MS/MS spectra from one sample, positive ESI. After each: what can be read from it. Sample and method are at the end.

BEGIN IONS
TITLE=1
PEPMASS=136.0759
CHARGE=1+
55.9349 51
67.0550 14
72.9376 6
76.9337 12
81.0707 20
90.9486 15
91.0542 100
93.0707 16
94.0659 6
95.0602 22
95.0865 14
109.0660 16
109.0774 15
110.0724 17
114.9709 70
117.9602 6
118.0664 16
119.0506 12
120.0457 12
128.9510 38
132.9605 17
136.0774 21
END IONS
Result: Ion formula C8H10NO+; adduct and structure open. This scan alone may not settle the call. Retention time: 0.1 min.

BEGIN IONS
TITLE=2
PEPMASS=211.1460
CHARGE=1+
57.0703 3 C4H9+
65.8854 3
69.0705 4 C5H9+
70.0654 31 C4H8N+
79.0548 3 C6H7+
81.0705 5 C6H9+
83.0862 4 C6H11+
84.9602 4
85.0294 3 C4H5O2+
86.0966 56 C5H12N+
88.0767 22 C4H10NO+
98.0609 7 C5H8NO+
113.9656 3
119.0868 4
125.0722 4 C6H9N2O+ loss of C5H10O
157.1028 4
167.0579 3
183.1510 11
188.9269 7
193.9329 14
205.9317 4
211.1443 100 precursor
END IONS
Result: Tentatively Cyclo(proline-leucine), CC(C)CC1NC(=O)C2CCCN2C1=O or a related isomer (C11H18N2O2, [M+H]+). Likely class: Carboxylic acids and derivatives. (p = 0.53). Retention time: 0.2 min.
Candidates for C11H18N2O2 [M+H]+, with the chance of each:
  32% Cyclo(proline-leucine), CC(C)CC1NC(=O)C2CCCN2C1=O
  4% CC(C)CC1C(=O)NC2CCCN2C1=O
  64% not listed

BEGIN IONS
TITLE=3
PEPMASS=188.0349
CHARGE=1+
60.0812 3
70.0654 100 C4H8N+
71.0686 6
72.0810 36 C4H10N+
84.0444 3
84.0808 22 C5H10N+
86.0965 5
96.0056 4 C2H3NNaO2+ loss of C3H8OS
100.0757 4 C5H10NO+ loss of HNaO2S
116.0707 71 C5H10NO2+ loss of HNaOS
117.0740 5
118.0862 8
124.0370 20 C4H7NNaO2+ loss of CH4OS
126.0914 8
128.0708 3
129.1023 13
130.0864 12
147.1128 3
162.0245 3
166.0018 5
184.0126 18
188.0353 18 precursor
END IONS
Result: [M+Na]+ of C5H11NO3S; best candidate, uncertain: Methionine sulfoxide, C[S+]([O-])CCC(N)C(=O)O. (p = 0.59). Retention time: 0.3 min.
Candidates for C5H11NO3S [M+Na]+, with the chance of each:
  59% Methionine sulfoxide, C[S+]([O-])CCC(N)C(=O)O
  41% not listed

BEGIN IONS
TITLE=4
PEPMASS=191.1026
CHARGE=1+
56.9652 25
60.0448 26 C2H6NO+
70.0654 28 C4H8N+
72.0810 30 C4H10N+
73.0286 48 C3H5O2+
74.0602 100 C3H8NO+
84.0444 31 C4H6NO+
84.0808 31 C5H10N+
85.0285 44 C4H5O2+
97.0284 21 C5H5O2+ loss of C2H10N2O2
102.0550 25 C4H8NO2+ loss of C3H7NO2
105.9630 24
110.0713 23
120.0656 61 C4H10NO3+ loss of C3H5NO
128.0707 43 C6H10NO2+ loss of CH5NO2
130.0500 21 C5H8NO3+ loss of C2H7NO
143.0190 42
149.0120 22
161.0293 35
173.0946 21
186.0126 26
186.9679 32
END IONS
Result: Likely formula C7H14N2O4 ([M+H]+, ion C7H15N2O4+). (p = 0.82). Retention time: 0.4 min.
Candidates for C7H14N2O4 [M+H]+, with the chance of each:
  15% alanyl-threonine, CC(N)C(=O)NC(C(=O)O)C(C)O
  8% 2-(3-aminopropanoylamino)-3-hydroxybutanoic acid, CC(O)C(NC(=O)CCN)C(=O)O
  77% not listed

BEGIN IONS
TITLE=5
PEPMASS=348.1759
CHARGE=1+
70.0654 21 C4H8N+
72.0810 49 C4H10N+
74.0602 32 C3H8NO+
84.0444 12 C4H6NO+
84.0808 10 C5H10N+
86.0965 65 C5H12N+
101.0710 16 C4H9N2O+
102.0550 8 C4H8NO2+
106.0500 8 C3H8NO3+
112.0757 59 C6H10NO+
118.0863 11 C5H12NO2+
130.0501 9 C5H8NO3+
173.1285 13 C8H17N2O2+
187.1083 22 C8H15N2O3+
187.1443 100 C9H19N2O2+
188.1478 13
201.1236 15 C9H17N2O3+
215.1390 27 C10H19N2O3+
219.1338 14 C9H19N2O4+
229.1182 52 C10H17N2O4+
295.1640 8
313.1383 25 C14H21N2O6+ loss of H2O + NH3
END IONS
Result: Likely formula C14H25N3O7 ([M+H]+, ion C14H26N3O7+). This scan alone may not settle the call. (p = 0.84). Retention time: 0.5 min.
Candidates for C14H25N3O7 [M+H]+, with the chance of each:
  12% Leu-Ser-Glu, CC(C)CC(N)C(=O)NC(CO)C(=O)NC(CCC(=O)O)C(=O)O
  88% not listed

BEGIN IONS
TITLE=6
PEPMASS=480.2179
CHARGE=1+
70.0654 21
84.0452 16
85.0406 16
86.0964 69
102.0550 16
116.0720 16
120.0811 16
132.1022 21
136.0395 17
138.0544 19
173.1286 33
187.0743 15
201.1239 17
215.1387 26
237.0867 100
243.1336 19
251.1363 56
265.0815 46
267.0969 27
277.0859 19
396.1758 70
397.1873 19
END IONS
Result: Small ions: 120.0811 C8H10N+, 102.0550 C4H8NO2+, 86.0964 C5H12N+, 85.0406 C3H5N2O+, 84.0452 C4H6NO+, 70.0654 C4H8N+. Retention time: 0.9 min.

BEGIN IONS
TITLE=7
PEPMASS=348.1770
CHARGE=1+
60.0448 9 C2H6NO+
70.0660 14 C4H8N+
72.0816 11 C4H10N+
74.0602 29 C3H8NO+
84.0453 18 C4H6NO+
86.0965 100 C5H12N+
116.0706 10 C5H10NO2+
126.0551 24 C6H8NO2+
129.0675 14
132.1021 64 C6H14NO2+
148.1333 14 C7H18NO2+
171.0764 43 C7H11N2O3+
173.1286 13 C8H17N2O2+
189.0872 42 C7H13N2O4+
199.0714 11 C8H11N2O4+
201.1241 11 C9H17N2O3+
217.0818 43 C8H13N2O5+
217.1368 9
219.1343 12 C9H19N2O4+
229.1003 10
290.1596 18 C13H24NO6+ loss of CH2N2O
304.1743 33
END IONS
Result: Tentatively Thr-Asp-Ile, CCC(C)C(NC(=O)C(CC(=O)O)NC(=O)C(N)C(C)O)C(=O)O or a related isomer (C14H25N3O7, [M+H]+). This scan alone may not settle the call. (p = 0.51). Retention time: 1.1 min.
Candidates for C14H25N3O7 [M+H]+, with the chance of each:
  24% Thr-Asp-Ile, CCC(C)C(NC(=O)C(CC(=O)O)NC(=O)C(N)C(C)O)C(=O)O
  8% Thr-Asp-Leu, CC(C)CC(NC(=O)C(CC(=O)O)NC(=O)C(N)C(C)O)C(=O)O
  68% not listed

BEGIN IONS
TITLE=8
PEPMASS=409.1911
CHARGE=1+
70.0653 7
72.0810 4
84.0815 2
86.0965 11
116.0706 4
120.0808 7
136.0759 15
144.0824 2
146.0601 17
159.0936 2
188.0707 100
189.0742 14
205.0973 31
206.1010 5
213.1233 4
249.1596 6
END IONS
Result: Small ions: 120.0808 C8H10N+, 86.0965 C5H12N+, 70.0653 C4H8N+. Retention time: 1.1 min.

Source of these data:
Source: Mus musculus
Mass spectrometer: Q-Exactive
Preparation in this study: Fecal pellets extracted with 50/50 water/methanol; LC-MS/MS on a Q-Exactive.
Extract: 50/50 water/methanol
Dose: 8 weeks
Material: feces
Medium: high-fat diet
Setting: On counter
Treatment: room air control
Cage: 4
Genotype: LDLR knockout
Latitude and longitude as deposited: 32.84 N, 117.26 W
Time: collection 11
Title: Mouse Fecal Metabolites
MassIVE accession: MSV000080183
